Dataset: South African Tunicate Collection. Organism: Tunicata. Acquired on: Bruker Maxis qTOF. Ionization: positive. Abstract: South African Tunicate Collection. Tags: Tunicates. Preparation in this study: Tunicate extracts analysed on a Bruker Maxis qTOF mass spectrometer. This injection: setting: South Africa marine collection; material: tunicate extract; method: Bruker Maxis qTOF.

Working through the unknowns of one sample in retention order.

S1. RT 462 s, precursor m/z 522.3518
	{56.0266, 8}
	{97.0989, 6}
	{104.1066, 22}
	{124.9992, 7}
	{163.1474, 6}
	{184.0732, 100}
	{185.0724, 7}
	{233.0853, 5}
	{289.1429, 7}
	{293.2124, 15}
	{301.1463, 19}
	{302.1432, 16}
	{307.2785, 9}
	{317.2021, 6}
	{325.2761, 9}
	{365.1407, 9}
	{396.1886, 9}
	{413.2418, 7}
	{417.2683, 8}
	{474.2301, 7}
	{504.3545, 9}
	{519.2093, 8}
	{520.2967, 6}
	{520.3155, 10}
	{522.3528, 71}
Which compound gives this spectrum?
Best ion formula, uncertain: C26H53NO7P+.
Peaks: 104.1066: C5H14NO+ | 124.9992: C2H6O4P+ | 163.1474: C12H19+ | 184.0732: C5H15NO4P+ | 289.1429: C10H26O7P+ | 325.2761: C20H37O3+ | 522.3528: C26H53NO7P+ precursor

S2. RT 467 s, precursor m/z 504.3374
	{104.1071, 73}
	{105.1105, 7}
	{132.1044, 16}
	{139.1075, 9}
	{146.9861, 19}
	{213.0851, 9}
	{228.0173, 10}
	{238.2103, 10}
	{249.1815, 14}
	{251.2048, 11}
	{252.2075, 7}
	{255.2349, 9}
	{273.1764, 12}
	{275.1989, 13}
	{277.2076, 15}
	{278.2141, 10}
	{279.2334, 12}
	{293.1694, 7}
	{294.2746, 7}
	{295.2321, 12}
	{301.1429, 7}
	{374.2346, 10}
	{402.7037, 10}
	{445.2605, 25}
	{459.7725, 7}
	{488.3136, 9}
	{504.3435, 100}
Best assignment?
Probably LPC O-16:0, C24H52NO6P, as [M+Na]+. Another ion of the same compound would help confirm this.
Peaks: 104.1071: C5H14NO+ | 488.3136: C23H48NNaO6P+ (loss of CH4) | 504.3435: C24H52NNaO6P+ precursor

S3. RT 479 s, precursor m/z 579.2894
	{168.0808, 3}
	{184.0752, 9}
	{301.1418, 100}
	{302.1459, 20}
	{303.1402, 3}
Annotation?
Best ion formula, uncertain: C32H44NaO8+. A better scan would help confirm this.

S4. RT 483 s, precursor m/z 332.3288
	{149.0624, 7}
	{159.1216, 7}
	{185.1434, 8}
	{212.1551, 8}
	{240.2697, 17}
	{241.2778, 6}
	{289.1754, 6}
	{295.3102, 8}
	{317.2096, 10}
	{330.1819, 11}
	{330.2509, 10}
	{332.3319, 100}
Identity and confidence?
[M]+ of C23H42N; a weak lead is Benzyl-dimethyl-tetradecylammonium, CCCCCCCCCCCCCC[N+](C)(C)Cc1ccccc1 or something close to it.

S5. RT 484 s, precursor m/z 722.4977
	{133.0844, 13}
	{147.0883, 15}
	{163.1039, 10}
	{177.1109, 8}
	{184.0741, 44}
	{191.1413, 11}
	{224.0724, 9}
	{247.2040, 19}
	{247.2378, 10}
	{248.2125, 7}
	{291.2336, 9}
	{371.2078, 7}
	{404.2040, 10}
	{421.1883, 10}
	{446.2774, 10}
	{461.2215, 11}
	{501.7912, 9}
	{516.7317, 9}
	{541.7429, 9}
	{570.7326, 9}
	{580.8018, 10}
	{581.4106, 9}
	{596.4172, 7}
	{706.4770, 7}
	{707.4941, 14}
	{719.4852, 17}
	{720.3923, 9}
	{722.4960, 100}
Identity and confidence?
Tentatively the lipid PS 31:0 (C37H72NO10P, [M+H]+).

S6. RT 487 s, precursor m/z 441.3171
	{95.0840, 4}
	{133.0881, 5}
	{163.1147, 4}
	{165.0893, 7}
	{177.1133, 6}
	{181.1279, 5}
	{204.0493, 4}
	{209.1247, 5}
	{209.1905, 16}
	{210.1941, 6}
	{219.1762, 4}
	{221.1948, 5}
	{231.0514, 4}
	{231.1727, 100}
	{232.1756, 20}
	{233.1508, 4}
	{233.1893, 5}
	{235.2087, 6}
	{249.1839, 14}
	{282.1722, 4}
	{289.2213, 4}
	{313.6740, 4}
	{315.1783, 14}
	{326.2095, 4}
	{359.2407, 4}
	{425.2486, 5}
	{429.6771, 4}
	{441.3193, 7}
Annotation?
Formula: undetermined. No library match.

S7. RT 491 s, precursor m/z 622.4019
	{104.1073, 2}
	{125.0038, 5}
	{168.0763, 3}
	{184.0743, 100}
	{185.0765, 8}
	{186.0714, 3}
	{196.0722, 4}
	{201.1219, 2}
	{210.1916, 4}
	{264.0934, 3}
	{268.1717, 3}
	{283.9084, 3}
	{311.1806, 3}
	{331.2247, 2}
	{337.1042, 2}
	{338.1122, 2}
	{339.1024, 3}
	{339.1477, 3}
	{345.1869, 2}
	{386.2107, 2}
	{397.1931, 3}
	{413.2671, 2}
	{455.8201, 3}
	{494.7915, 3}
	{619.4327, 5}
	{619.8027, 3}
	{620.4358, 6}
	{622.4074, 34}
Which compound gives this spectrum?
Likely formula C31H60NO9P ([M+H]+, ion C31H61NO9P+). A better scan would help confirm this.
Peaks: 184.0743: C5H15NO4P+ | 196.0722: C6H15NO4P+ | 622.4074: C31H61NO9P+ precursor

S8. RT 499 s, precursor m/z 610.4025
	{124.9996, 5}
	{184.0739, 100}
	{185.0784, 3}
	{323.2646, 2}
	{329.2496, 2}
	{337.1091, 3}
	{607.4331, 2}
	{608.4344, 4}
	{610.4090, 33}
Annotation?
Probably LPC 22:1;O2 or its isomer PC O-22:1;O2, C30H60NO9P, as [M+H]+.
Peaks: 124.9996: C2H6O4P+ | 184.0739: C5H15NO4P+ | 610.4090: C30H61NO9P+ precursor

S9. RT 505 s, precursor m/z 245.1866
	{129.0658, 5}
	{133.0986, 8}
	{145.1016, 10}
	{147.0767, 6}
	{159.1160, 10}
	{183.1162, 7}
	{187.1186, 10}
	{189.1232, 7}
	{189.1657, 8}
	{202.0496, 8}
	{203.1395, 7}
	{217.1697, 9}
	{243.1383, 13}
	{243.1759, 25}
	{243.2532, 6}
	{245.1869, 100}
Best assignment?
Mass differences fit C3H6 to 203.1395, C4H8 to 189.1232. Formula: undetermined. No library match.

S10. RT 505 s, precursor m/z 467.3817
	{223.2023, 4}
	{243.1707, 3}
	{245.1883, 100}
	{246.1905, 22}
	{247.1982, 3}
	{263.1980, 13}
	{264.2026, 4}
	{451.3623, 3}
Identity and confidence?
Best ion formula, uncertain: C30H52NaO2+.
Peaks: 223.2023: C13H28NaO+ | 245.1883: C15H26NaO+ | 263.1980: C15H28NaO2+

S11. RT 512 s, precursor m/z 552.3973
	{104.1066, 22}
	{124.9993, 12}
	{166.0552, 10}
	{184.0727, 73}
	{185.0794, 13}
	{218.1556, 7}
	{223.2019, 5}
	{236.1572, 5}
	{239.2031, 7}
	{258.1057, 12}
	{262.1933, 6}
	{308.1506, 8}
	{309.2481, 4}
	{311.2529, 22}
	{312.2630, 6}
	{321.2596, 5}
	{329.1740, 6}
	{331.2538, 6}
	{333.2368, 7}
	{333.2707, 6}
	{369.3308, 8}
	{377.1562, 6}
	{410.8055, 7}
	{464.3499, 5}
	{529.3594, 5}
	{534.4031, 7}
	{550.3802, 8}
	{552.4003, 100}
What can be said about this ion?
Probably LPC 20:0, C28H58NO7P, as [M+H]+. A better scan would help confirm this.
Peaks: 104.1066: C5H14NO+ | 124.9993: C2H6O4P+ | 184.0727: C5H15NO4P+ | 218.1556: C14H20NO+ | 329.1740: C13H30O7P+ | 464.3499: C24H51NO5P+ (loss of C4H8O2) | 552.4003: C28H59NO7P+ precursor

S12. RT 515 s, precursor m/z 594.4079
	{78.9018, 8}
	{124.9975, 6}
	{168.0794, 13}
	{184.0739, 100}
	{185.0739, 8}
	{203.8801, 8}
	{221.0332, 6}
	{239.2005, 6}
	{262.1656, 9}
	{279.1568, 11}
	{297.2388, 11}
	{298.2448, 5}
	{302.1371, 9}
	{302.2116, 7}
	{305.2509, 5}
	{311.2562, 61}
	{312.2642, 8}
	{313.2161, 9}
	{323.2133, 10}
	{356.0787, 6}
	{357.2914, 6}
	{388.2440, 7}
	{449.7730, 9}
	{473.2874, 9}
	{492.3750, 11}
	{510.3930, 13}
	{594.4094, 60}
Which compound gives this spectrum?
Tentatively the lipid PC 22:0 (C30H60NO8P, [M+H]+). A better scan would help confirm this.
Peaks: 168.0794: C5H15NO3P+ | 184.0739: C5H15NO4P+ | 239.2005: C15H27O2+ | 262.1656: C12H24NO5+ | 302.2116: C19H28NO2+ | 311.2562: C19H35O3+ | 388.2440: C16H39NO7P+ | 510.3930: C26H57NO6P+ (loss of C4H4O2) | 594.4094: C30H61NO8P+ precursor

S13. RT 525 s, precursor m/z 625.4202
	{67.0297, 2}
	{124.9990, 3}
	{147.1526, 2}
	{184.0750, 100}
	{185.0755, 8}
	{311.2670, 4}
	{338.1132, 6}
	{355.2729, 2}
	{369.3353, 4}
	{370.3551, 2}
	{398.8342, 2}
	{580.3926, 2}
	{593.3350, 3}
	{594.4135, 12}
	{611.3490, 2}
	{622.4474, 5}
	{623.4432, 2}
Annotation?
Tentatively the lipid PC 22:1;O (C30H58NO9P, [M+NH4]+). A better scan would help confirm this.
Peaks: 369.3353: C23H45O3+

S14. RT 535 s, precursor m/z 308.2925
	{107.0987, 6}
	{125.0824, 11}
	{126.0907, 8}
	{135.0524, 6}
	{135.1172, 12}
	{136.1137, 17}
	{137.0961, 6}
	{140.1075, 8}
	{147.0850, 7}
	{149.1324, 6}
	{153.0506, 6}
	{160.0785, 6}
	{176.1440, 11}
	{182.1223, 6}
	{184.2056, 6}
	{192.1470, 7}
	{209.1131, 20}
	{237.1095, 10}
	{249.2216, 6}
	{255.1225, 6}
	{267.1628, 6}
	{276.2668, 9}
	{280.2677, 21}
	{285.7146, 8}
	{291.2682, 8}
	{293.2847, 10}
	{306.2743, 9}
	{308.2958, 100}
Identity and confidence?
Best ion formula, uncertain: C20H38NO+. A better scan would help confirm this.

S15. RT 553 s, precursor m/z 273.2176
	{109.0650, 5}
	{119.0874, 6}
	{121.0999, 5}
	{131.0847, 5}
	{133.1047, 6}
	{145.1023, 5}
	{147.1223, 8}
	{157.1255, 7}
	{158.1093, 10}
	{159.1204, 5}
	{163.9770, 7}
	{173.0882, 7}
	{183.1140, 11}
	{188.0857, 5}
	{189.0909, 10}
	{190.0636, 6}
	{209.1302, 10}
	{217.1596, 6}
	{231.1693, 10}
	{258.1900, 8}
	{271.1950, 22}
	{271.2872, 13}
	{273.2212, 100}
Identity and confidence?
Best ion formula, uncertain: C17H30NaO+. Another ion of the same compound would help confirm this.
